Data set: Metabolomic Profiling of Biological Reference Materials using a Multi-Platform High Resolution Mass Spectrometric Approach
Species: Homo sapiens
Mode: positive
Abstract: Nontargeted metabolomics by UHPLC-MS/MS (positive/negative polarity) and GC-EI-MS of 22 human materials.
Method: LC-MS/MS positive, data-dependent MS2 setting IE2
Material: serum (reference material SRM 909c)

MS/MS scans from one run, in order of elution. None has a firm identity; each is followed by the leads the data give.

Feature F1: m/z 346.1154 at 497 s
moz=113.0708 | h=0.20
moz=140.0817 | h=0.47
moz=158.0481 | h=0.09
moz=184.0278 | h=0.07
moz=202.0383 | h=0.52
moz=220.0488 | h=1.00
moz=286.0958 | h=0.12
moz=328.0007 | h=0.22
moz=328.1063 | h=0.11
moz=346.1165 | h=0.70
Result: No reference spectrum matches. Tentative formulas, best first: C13H21N3O6P+ (80% of fragment height). Losses from the precursor: H2O to 328.1063, C2H4O2 to 286.0958. Small ions: 140.0817 C6H10N3O+, 113.0708 C5H9N2O+.

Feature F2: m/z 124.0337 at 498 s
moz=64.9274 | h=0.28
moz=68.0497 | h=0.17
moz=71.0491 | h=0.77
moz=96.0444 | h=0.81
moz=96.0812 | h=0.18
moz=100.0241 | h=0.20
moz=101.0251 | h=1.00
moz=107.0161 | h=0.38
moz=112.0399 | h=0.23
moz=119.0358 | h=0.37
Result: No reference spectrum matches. No confident formula.

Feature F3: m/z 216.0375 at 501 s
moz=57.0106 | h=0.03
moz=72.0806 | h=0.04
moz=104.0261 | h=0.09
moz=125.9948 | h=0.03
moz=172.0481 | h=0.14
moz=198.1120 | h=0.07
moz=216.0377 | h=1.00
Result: Likely formula C8H7N3O3 ([M+Na]+, ion C8H7N3NaO3+). This ion alone may not settle the call.
Annotated peaks: 104.0261 C7H4O+•; 172.0481 C7H7N3NaO+ (loss of CO2); 216.0377 C8H7N3NaO3+ precursor

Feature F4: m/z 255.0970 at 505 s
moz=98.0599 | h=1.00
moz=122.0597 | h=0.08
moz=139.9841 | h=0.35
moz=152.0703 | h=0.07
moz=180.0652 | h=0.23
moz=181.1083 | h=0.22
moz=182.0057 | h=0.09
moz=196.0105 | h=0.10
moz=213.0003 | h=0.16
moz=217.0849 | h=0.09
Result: Ion formula probably C11H15N2O5+. Likely class: Carboxylic acids and derivatives.
Annotated peaks: 98.0599 C5H8NO+ (loss of C6H7NO4); 122.0597 C7H8NO+ (loss of C4H7NO4); 139.9841 C4N2O4+•; 152.0703 C8H10NO2+ (loss of C3H5NO3); 180.0652 C9H10NO3+ (loss of C2H5NO2)

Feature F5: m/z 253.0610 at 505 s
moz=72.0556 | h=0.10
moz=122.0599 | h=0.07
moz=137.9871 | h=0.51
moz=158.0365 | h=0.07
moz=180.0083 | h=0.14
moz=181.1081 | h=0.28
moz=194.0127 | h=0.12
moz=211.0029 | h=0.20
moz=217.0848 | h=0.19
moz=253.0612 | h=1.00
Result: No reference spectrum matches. No confident formula. Losses from the precursor: HCl to 217.0848. Small ions: 72.0556 C2H6N3+.

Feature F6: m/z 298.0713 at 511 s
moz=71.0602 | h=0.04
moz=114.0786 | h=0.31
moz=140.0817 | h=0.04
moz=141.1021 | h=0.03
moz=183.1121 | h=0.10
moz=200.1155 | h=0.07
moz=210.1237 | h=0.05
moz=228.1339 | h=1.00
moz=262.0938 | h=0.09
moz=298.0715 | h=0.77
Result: Ion formula probably C11H17NNaO5S+. This ion alone may not settle the call. Much of the strong signal is not assigned to this ion.

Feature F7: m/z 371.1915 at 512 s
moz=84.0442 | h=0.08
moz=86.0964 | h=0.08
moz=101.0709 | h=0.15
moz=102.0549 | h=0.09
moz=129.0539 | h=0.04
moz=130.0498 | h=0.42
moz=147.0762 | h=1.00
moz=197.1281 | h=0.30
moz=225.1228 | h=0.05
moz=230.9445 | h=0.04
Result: Likely formula C16H26N4O6 ([M+H]+, ion C16H27N4O6+). Likely class: Carboxylic acids and derivatives.
Annotated peaks: 84.0442 C4H6NO+; 86.0964 C5H12N+; 101.0709 C4H9N2O+; 102.0549 C4H8NO2+; 129.0539 C6H9O3+; 130.0498 C5H8NO3+; 147.0762 C5H11N2O3+; 197.1281 C10H17N2O2+ (loss of C6H10N2O4); 225.1228 C11H17N2O3+ (loss of C5H10N2O3)
Structure candidates for C16H26N4O6 [M+H]+, most likely first: CC(C)CC(NC(=O)C1CCC(=O)N1)C(=O)NC(CCC(N)=O)C(=O)O (in silico) 7%; CCC(C)C(NC(=O)C1CCC(=O)N1)C(=O)NC(CCC(N)=O)C(=O)O (in silico) 5%; none of these 88%

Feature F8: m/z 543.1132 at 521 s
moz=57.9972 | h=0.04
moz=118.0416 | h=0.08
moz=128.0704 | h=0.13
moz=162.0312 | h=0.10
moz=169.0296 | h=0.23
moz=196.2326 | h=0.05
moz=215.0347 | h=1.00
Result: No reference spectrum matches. Tentative formulas, best first: C20H29KN2O11P+ (92% of fragment height). Small ions: 128.0704 C6H10NO2+.

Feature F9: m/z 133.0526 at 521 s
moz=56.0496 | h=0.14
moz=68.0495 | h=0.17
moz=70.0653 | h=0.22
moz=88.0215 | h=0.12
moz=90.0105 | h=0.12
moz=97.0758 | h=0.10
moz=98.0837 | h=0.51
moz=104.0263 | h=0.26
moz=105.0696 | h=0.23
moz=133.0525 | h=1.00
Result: Likely formula C5H9ClN2 ([M+H]+, ion C5H10ClN2+).
Annotated peaks: 56.0496 C3H6N+ (loss of C2H4ClN); 68.0495 C4H6N+ (loss of CH4ClN); 70.0653 C4H8N+ (loss of CH2ClN); 90.0105 C3H5ClN+ (loss of C2H5N); 97.0758 C5H9N2+ (loss of HCl); 104.0263 C4H7ClN+ (loss of CH3N); 133.0525 C5H10ClN2+ precursor

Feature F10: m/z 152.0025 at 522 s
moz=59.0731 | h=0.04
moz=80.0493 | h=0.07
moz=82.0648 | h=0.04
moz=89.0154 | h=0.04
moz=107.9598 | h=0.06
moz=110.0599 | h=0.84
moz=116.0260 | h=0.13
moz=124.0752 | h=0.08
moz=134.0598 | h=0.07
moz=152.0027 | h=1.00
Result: Ion formula probably C5H8Cl2N+.

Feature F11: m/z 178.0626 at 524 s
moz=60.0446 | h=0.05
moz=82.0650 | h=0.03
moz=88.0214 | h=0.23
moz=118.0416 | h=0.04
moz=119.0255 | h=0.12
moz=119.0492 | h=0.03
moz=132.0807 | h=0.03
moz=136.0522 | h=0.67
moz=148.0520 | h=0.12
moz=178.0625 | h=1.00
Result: Likely formula C7H12ClNO2 ([M+H]+, ion C7H13ClNO2+).
Annotated peaks: 60.0446 C2H6NO+ (loss of C5H7ClO); 118.0416 C5H9ClN+ (loss of C2H4O2); 119.0255 C5H8ClO+ (loss of C2H5NO); 136.0522 C5H11ClNO+ (loss of C2H2O); 148.0520 C6H11ClNO+ (loss of CH2O); 178.0625 C7H13ClNO2+ precursor
Structure candidates for C7H12ClNO2 [M+H]+, most likely first: N-(4-chloro-2-methyl-3-oxobutan-2-yl)acetamide, CC(=O)NC(C)(C)C(=O)CCl 20%; none of these 80%

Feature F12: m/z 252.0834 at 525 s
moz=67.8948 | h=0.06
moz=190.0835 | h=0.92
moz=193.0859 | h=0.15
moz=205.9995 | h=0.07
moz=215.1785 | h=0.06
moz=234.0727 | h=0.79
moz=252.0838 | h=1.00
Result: Ion formula probably C10H15NNaO5+.
Annotated peaks: 190.0835 C9H13NNaO2+ (loss of CH2O3); 234.0727 C10H13NNaO4+ (loss of H2O); 252.0838 C10H15NNaO5+ precursor

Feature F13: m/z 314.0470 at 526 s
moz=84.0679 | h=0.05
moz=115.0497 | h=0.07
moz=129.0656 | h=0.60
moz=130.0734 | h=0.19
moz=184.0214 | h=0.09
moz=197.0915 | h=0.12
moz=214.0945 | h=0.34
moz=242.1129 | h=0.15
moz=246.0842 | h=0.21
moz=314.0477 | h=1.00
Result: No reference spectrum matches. No confident formula.

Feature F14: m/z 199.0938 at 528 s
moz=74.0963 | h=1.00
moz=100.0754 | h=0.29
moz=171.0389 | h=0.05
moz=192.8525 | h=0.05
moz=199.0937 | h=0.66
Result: Composition C8H16NaO4+; not identified further. This ion alone may not settle the call.

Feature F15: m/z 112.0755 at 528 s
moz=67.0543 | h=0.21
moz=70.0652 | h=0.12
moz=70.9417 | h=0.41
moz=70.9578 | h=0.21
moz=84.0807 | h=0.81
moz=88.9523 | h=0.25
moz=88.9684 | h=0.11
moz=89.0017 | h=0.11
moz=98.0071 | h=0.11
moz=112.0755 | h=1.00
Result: Composition C6H10NO+; not identified further.

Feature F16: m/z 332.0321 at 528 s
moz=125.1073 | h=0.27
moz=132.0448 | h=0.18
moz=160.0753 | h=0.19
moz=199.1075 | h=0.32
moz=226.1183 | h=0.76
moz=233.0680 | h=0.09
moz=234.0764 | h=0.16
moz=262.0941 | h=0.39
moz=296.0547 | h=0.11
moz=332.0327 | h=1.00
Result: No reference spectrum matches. No confident formula. Losses from the precursor: HCl to 296.0547. Small ions: 125.1073 C7H13N2+.

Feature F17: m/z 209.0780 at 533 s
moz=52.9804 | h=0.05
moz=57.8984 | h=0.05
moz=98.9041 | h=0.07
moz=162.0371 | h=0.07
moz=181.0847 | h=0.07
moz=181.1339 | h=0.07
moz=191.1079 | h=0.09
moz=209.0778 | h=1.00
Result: Composition C9H14NaO4+; not identified further. This ion alone may not settle the call.

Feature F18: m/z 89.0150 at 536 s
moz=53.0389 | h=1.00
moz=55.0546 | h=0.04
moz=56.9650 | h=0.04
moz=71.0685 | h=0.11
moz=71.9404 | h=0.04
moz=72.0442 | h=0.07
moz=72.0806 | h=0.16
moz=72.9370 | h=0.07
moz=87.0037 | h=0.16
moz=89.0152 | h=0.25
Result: Likely formula C4H5Cl ([M+H]+, ion C4H6Cl+).
Annotated peaks: 53.0389 C4H5+ (loss of HCl); 89.0152 C4H6Cl+ precursor
Structure candidates for C4H5Cl [M+H]+, most likely first: Chloroprene, C=CC(=C)Cl 11%; 1-(chloromethyl)cyclopropene, ClCC1=CC1 11%; 1-chloro-2-methylcyclopropene, CC1=C(Cl)C1 9%; 1-chlorobut-2-yne, CC#CCCl 8%; 3-chlorocyclobutene, ClC1C=CC1 6%; none of these 55%

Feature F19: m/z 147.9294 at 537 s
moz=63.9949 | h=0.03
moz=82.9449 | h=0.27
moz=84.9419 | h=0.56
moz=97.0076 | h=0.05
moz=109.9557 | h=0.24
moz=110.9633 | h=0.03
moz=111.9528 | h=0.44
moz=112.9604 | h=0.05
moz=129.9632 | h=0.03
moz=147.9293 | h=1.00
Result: Ion formula probably C2H3Cl3N+. The selected precursor is its M+2 isotope peak.

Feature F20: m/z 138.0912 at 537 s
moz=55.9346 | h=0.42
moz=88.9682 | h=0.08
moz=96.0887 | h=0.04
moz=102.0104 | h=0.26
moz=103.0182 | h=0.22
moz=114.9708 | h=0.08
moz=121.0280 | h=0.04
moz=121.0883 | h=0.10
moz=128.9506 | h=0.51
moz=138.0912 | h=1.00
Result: Reads as inorganic or metal-containing ion.

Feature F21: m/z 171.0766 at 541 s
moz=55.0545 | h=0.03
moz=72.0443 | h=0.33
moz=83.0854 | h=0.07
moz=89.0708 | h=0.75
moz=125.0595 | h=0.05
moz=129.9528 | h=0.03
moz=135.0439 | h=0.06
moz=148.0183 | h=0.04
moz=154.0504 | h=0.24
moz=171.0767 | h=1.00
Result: Ion formula probably C7H11N2O3+. The call may need more than this one scan.
Annotated peaks: 55.0545 C4H7+ (loss of C3H4N2O3); 72.0443 C3H6NO+ (loss of C4H5NO2); 83.0854 C6H11+ (loss of CN2O3); 89.0708 C3H9N2O+ (loss of C4H2O2); 154.0504 C7H8NO3+ (loss of NH3); 171.0767 C7H11N2O3+ precursor

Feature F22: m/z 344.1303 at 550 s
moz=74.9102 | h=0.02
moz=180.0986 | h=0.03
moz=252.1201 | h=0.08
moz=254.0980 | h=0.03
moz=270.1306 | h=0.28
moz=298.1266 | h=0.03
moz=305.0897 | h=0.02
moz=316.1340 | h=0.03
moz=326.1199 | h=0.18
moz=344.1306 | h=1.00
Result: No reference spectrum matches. Tentative formulas, best first: C13H23NNaO8+ (71% of fragment height). If right, neutral C13H23NO8, [M+Na]+. Under C13H23NNaO8+: assigned ions: 326.1199 C13H21NNaO7+, 298.1266 C12H21NNaO6+, 270.1306 C11H21NNaO5+, 252.1201 C11H19NNaO4+, 180.0986 C8H15NNaO2+. Losses from the precursor: H2O to 326.1199, C2H2O3 to 270.1306.

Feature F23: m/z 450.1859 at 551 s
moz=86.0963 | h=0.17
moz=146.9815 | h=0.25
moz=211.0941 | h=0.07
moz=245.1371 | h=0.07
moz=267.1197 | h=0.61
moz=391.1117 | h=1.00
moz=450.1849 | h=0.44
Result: Likely the lipid LPC 9:1;O2 (C17H34NO9P, [M+Na]+).
Annotated peaks: 86.0963 C5H12N+; 146.9815 C2H5NaO4P+; 211.0941 C9H16NaO4+; 245.1371 C12H21O5+; 267.1197 C12H20NaO5+ (loss of C5H14NO4P); 391.1117 C14H25NaO9P+ (loss of C3H9N); 450.1849 C17H34NNaO9P+ precursor

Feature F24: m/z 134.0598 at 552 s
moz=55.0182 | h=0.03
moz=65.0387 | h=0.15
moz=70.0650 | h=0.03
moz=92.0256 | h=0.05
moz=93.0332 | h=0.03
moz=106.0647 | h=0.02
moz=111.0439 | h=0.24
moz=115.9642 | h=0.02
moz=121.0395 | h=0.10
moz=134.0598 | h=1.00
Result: Composition C8H8NO+; not identified further.

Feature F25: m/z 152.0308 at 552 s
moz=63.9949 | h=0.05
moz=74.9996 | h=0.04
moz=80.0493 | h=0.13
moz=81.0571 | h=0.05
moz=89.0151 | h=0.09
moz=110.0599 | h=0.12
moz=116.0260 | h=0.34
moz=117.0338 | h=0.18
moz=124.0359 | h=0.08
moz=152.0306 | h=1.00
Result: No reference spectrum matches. No confident formula. Losses from the precursor: CO to 124.0359. Small ions: 80.0493 C5H6N+.

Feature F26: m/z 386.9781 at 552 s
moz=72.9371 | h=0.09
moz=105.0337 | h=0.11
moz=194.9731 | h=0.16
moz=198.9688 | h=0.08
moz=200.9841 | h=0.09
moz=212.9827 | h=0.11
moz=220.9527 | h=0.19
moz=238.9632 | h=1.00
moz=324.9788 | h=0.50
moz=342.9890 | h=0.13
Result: Ion formula probably C17H10Cl2NaO5+.
Annotated peaks: 105.0337 C7H5O+; 220.9527 C9H4Cl2NaO+ (loss of C8H6O4); 238.9632 C9H6Cl2NaO2+ (loss of C8H4O3); 324.9788 C16H8Cl2NaO2+ (loss of CH2O3); 342.9890 C16H10Cl2NaO3+ (loss of CO2)

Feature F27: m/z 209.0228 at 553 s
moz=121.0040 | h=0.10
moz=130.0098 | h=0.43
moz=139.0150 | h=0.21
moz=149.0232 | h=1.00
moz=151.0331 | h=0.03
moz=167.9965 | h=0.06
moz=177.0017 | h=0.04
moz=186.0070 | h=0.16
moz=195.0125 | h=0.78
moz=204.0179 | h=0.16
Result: Ion formula probably C13H5O3+. Much of the strong signal is not assigned to this ion.

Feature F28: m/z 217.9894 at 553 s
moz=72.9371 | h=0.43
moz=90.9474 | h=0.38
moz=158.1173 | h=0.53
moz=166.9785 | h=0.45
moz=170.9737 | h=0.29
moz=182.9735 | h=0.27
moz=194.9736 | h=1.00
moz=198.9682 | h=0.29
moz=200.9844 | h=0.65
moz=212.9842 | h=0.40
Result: Reads as inorganic or metal-containing ion.

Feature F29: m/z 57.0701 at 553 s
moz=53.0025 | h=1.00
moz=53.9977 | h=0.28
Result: Ion formula probably C4H9+. May be an in-source fragment.

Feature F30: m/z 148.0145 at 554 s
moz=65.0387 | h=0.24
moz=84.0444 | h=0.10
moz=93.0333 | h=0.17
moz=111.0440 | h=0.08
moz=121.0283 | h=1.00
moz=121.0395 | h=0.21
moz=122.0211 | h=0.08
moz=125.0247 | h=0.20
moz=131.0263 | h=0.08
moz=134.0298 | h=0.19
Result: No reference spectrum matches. No confident formula. Small ions: 93.0333 C6H5O+, 84.0444 C4H6NO+, 65.0387 C5H5+.

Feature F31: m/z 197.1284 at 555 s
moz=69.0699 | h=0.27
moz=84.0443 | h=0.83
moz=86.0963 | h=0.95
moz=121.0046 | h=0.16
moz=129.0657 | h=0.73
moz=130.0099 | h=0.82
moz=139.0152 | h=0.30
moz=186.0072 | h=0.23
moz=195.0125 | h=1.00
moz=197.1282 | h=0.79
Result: Composition C10H17N2O2+; not identified further. Likely class: Carboxylic acids and derivatives. May be an in-source fragment.
Annotated peaks: 69.0699 C5H9+ (loss of C5H8N2O2); 84.0443 C4H6NO+ (loss of C6H11NO); 86.0963 C5H12N+ (loss of C5H5NO2); 129.0657 C5H9N2O2+ (loss of C5H8); 197.1282 C10H17N2O2+ precursor

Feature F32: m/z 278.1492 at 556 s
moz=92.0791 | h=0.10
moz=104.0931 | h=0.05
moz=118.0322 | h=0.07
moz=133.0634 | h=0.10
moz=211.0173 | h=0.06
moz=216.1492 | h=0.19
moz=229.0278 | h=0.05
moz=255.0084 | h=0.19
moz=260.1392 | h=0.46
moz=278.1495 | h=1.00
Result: Ion formula probably C14H20N3O3+.
Annotated peaks: 133.0634 C7H7N3+•; 216.1492 C13H18N3+ (loss of CH2O3); 260.1392 C14H18N3O2+ (loss of H2O); 278.1495 C14H20N3O3+ precursor

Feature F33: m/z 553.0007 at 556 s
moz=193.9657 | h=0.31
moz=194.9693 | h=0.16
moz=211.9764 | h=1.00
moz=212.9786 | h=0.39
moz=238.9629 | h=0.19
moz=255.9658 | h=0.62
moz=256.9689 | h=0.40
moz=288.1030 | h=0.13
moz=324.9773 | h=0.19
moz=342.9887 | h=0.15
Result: Reads as inorganic or metal-containing ion.

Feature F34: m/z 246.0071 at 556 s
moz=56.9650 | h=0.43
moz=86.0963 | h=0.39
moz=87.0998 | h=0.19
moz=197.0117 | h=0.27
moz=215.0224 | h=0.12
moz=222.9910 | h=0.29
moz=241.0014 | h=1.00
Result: Probably not a sample metabolite as such: calcium adduct ion, CaC10H8NO4+.
